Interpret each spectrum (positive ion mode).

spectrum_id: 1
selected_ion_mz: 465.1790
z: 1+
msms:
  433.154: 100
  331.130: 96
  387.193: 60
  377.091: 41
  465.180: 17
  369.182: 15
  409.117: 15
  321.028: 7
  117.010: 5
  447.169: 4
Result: Losses from the precursor: CH4O to 433.154, C4H8 to 409.117. Candidate ion formulas, none certain: C20H35O8P2+, score 0.66. If right, neutral C20H34O8P2, [M+H]+. Assuming C20H35O8P2+: main product ions: 447.169 C20H33O7P2+, 433.154 C19H31O7P2+, 409.117 C16H27O8P2+, 377.091 C15H23O7P2+, 369.182 C19H30O5P+, 321.028 C11H15O7P2+. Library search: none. Retention time: 4.6 min.

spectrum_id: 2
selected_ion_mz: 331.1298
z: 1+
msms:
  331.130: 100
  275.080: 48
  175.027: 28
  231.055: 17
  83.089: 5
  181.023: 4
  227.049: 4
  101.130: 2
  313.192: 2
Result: Best ion formula, uncertain: C18H15N6O+. Possibly formed in the source. Estimated probability 0.56. Retention time: 4.7 min.
Peak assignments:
- 275.080 C15H9N5O+•
- 331.130 C18H15N6O+ precursor

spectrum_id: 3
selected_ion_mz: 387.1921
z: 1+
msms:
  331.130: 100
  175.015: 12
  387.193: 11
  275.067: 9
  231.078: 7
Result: Losses from the precursor: C4H8 to 331.130. Candidate ion formulas, none certain: C19H32O6P+, score 0.58; C24H28NaO3+, score 0.09. Assuming C19H32O6P+: assigned ions: 331.130 C15H24O6P+, 275.067 C11H16O6P+, 231.078 C10H16O4P+, 175.015 C6H8O4P+. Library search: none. Retention time: 4.4 min.

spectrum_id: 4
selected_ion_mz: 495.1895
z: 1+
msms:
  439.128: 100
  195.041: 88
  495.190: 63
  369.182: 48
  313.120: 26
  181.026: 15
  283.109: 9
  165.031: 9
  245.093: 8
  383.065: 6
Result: Losses from the precursor: C4H8 to 439.128. Candidate ion formulas, none certain: C21H37O9P2+, score 0.85. If right, neutral C21H36O9P2, [M+H]+. Assuming C21H37O9P2+: fragments: 439.128 C17H29O9P2+, 383.065 C13H21O9P2+, 369.182 C19H30O5P+, 313.120 C15H22O5P+, 283.109 C14H20O4P+, 245.093 C11H18O4P+, 195.041 C6H12O5P+, 181.026 C5H10O5P+, 165.031 C5H10O4P+. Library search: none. Retention time: 4.6 min.

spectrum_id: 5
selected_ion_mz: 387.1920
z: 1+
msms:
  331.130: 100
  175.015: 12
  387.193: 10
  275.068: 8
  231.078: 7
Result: Losses from the precursor: C4H8 to 331.130. Candidate ion formulas, none certain: C19H32O6P+, score 0.58; C24H28NaO3+, score 0.09. Assuming C19H32O6P+: fragments: 331.130 C15H24O6P+, 275.068 C11H16O6P+, 231.078 C10H16O4P+, 175.015 C6H8O4P+. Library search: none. Retention time: 4.7 min.

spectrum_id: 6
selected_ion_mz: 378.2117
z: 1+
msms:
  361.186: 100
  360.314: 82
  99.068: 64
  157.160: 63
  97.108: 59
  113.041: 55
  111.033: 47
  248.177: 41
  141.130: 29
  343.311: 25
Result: Best ion formula, uncertain: C17H32NO8+. A better scan would help confirm this. Retention time: 4.8 min.

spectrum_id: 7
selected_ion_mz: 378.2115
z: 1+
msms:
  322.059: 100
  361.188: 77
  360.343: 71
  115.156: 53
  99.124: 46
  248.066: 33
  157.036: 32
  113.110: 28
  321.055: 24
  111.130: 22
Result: Best ion formula, uncertain: C17H32NO8+. A better scan would help confirm this. Retention time: 4.5 min.

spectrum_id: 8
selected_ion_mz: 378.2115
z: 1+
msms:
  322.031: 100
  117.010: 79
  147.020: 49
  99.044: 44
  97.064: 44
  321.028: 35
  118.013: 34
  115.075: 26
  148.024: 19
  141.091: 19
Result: Best ion formula, uncertain: C17H32NO8+. A better scan would help confirm this. Retention time: 4.4 min.

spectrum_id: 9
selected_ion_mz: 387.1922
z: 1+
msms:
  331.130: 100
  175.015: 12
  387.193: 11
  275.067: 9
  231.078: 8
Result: Best ion formula, uncertain: C22H23N6O+. Possibly formed in the source. Estimated probability 0.70. Retention time: 4.6 min.
Peak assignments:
- 331.130 C18H15N6O+ loss of C4H8
- 387.193 C22H23N6O+ precursor

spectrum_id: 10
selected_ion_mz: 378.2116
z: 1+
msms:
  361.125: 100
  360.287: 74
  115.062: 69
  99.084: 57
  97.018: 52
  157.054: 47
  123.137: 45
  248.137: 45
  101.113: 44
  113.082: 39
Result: Low-mass fragments fit 113.082 C4H9N4+. Formula: undetermined. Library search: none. Retention time: 4.6 min.

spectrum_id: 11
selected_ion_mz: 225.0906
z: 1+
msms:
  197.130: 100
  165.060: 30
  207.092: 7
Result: Composition C15H13O2+; not identified further. A better scan would help confirm this. Some main peaks are unassigned, so the spectrum may be mixed. Retention time: 4.4 min.

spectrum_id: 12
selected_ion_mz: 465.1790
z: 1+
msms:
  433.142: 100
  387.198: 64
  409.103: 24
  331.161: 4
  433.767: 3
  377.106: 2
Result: Candidate ion formulas, none certain: C29H25N2O4+, score 0.34; C21H29N4O6S+, score 0.24. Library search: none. Retention time: 4.6 min.

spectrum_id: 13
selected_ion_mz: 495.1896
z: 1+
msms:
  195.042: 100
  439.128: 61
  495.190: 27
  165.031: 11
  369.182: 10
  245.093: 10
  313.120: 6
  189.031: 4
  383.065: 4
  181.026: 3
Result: Losses from the precursor: C4H8 to 439.128. Candidate ion formulas, none certain: C21H37O9P2+, score 0.86. If right, neutral C21H36O9P2, [M+H]+. Assuming C21H37O9P2+: fragments: 439.128 C17H29O9P2+, 369.182 C19H30O5P+, 313.120 C15H22O5P+, 245.093 C11H18O4P+, 195.042 C6H12O5P+, 189.031 C7H10O4P+, 165.031 C5H10O4P+. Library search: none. Retention time: 4.7 min.

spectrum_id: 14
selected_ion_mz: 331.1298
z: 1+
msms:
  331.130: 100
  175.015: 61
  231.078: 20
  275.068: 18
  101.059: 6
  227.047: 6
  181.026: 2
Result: Best ion formula, uncertain: C15H24O6P+. Estimated probability 0.50. Retention time: 4.7 min.
Candidates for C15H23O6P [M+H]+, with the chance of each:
- CCCCOP(=O)(OCC1(CO)COC1)Oc1ccccc1 (in silico): 0.15
- none of these: 0.85
Peak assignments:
- 101.059 C5H9O2+
- 175.015 C6H8O4P+
- 227.047 C10H12O4P+
- 231.078 C10H16O4P+
- 275.068 C11H16O6P+ loss of C4H8
- 331.130 C15H24O6P+ precursor

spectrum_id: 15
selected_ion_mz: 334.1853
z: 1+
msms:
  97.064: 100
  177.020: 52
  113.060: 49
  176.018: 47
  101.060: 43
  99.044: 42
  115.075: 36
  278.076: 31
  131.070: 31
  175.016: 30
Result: Composition C15H28NO7+; not identified further. A better scan would help confirm this. Estimated probability 0.95. Retention time: 4.7 min.
Peak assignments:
- 97.064 C6H9O+
- 99.044 C5H7O2+
- 101.060 C5H9O2+
- 113.060 C6H9O2+
- 115.075 C6H11O2+
- 131.070 C6H11O3+
- 176.018 C5H6NO6+

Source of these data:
MS platform: LTQ Velos ETD
Run type: pooled QC
Method: LC-MS/MS lipidomics positive mode
Study: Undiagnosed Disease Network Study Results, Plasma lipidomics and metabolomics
